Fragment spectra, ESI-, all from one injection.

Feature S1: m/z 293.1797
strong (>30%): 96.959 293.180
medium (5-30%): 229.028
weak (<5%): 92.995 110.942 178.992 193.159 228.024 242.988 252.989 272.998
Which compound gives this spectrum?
Ion C14H29O4S-, likely [M-H]- of C14H30O4S; structure open. RT = 187 s

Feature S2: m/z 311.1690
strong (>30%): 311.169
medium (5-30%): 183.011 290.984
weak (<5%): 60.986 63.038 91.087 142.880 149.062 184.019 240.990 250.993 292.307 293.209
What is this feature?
Ion C17H27O3S-, likely [M-H]- of C17H28O3S; structure open. RT = 206 s

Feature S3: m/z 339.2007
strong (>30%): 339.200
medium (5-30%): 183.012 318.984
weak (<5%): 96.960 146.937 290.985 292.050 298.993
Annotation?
Ion C19H31O3S-, likely [M-H]- of C19H32O3S; structure open. RT = 197 s

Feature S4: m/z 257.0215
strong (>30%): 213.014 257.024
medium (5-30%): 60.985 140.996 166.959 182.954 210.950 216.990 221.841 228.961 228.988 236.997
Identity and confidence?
Likely nickel adduct ion: NiC6H16N2O3Cl-. Estimated probability 0.73. RT = 181 s

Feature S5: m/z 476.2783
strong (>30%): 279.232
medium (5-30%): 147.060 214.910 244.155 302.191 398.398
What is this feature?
Ion formula probably C23H43NO7P-. RT = 179 s

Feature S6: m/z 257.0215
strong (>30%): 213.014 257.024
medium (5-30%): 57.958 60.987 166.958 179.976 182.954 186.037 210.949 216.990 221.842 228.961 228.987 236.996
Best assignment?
Likely nickel adduct ion: NiC6H16N2O3Cl-. Estimated probability 0.73. RT = 226 s

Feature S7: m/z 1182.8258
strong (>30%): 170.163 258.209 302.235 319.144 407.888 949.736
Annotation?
Ion formula probably C62H108N11O11-. This ion alone may not settle the call. Estimated probability 0.71. RT = 181 s.
Fragment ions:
  319.144 = C16H15N8-
  302.235 = C16H32NO4-
  258.209 = C14H28NO3-

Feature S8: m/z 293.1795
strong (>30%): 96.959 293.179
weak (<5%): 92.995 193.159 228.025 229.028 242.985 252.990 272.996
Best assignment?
Ion C14H29O4S-, likely [M-H]- of C14H30O4S; structure open. RT = 231 s

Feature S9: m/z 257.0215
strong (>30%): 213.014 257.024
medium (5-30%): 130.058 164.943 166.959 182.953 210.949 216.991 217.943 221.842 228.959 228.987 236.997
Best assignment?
Likely nickel adduct ion: NiC6H16N2O3Cl-. Estimated probability 0.73. RT = 214 s

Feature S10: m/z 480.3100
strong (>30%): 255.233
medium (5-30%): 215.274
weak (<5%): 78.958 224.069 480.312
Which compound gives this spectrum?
Ion C23H47NO7P-, likely [M-H]- of C23H48NO7P; structure open. Likely class: Glycerophospholipids. Estimated probability 0.99. RT = 189 s.
Possible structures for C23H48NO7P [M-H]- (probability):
  CCCCCCCCCCCCCCCC(=O)OCC(O)COP(=O)(O)OCCN(C)C (30%)
  something else (70%)
Fragment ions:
  480.312 = C23H47NO7P- (precursor)
  255.233 = C16H31O2-

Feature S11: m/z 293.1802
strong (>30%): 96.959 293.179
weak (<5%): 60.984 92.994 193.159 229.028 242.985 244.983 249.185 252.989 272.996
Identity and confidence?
Ion C14H29O4S-, likely [M-H]- of C14H30O4S; structure open. RT = 209 s

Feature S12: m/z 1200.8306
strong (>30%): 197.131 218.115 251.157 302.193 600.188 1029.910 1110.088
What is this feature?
Ion formula probably C62H110N11O12-. A better scan would help confirm this. RT = 231 s

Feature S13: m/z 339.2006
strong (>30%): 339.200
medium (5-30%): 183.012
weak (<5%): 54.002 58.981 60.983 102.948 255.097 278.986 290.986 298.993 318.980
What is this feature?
Ion C19H31O3S-, likely [M-H]- of C19H32O3S; structure open. RT = 223 s

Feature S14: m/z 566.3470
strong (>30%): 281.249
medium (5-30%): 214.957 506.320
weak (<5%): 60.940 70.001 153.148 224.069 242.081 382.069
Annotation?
Probably LPC 18:1, C26H52NO7P, as [M+HCOO]-. A better scan would help confirm this. Estimated probability 0.78. RT = 196 s.
Fragment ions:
  281.249 = C18H33O2-

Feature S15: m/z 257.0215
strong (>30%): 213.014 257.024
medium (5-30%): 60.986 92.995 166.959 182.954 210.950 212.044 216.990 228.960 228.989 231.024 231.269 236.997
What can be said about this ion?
Likely nickel adduct ion: NiC6H16N2O3Cl-. Estimated probability 0.73. RT = 192 s

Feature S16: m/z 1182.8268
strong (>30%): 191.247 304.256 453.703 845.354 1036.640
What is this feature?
Ion formula probably C62H108N11O11-. This ion alone may not settle the call. Some main peaks are unassigned, so the spectrum may be mixed. RT = 215 s

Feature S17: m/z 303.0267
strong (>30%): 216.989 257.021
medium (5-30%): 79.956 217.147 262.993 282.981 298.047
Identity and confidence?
Neutral losses: CH2O2 to 257.021. Formula candidates: C16H12ClO2S-, score 0.41. RT = 194 s

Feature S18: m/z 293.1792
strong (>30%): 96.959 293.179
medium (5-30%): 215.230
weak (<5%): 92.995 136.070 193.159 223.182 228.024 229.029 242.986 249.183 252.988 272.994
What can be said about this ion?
Ion C14H29O4S-, likely [M-H]- of C14H30O4S; structure open. RT = 198 s

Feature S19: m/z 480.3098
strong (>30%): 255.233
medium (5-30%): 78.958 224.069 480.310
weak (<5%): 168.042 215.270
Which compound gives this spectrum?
Ion C23H47NO7P-, likely [M-H]- of C23H48NO7P; structure open. Likely class: Glycerophospholipids. Estimated probability 0.99. RT = 210 s.
Possible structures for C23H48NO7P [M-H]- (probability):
  CCCCCCCCCCCCCCCC(=O)OCC(O)COP(=O)(O)OCCN(C)C (30%)
  something else (70%)
Fragment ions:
  480.310 = C23H47NO7P- (precursor)
  255.233 = C16H31O2-

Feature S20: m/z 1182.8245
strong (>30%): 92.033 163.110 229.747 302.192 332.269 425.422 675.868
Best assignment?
Ion formula probably C62H108N11O11-. This ion alone may not settle the call. Estimated probability 0.75. RT = 192 s.
Fragment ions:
  332.269 = C15H34N5O3-
  163.110 = C6H15N2O3-

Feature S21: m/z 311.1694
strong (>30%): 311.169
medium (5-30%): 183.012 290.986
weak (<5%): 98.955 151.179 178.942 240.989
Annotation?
Ion C17H27O3S-, likely [M-H]- of C17H28O3S; structure open. RT = 217 s

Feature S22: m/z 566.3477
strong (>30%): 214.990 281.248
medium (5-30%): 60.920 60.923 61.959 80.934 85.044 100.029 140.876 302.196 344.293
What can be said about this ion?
Ion formula probably C27H53NO9P-. A better scan would help confirm this. RT = 185 s

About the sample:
Organism: Mus musculus
Acquired on: Thermo Q Exactive HF-X Orbitrap
Preparation in this study: Flash-frozen liver crushed, extracted with water/methanol/MTBE with EquiSplash internal standard, reconstituted in IPA; RP C18 BEH LC, positive/negative switching, top 5 DDA on Q Exactive.
Method: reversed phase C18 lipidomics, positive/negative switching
Genotype: p53 K316P mutant
Material: liver
Strain: C57BL/6J
Extract: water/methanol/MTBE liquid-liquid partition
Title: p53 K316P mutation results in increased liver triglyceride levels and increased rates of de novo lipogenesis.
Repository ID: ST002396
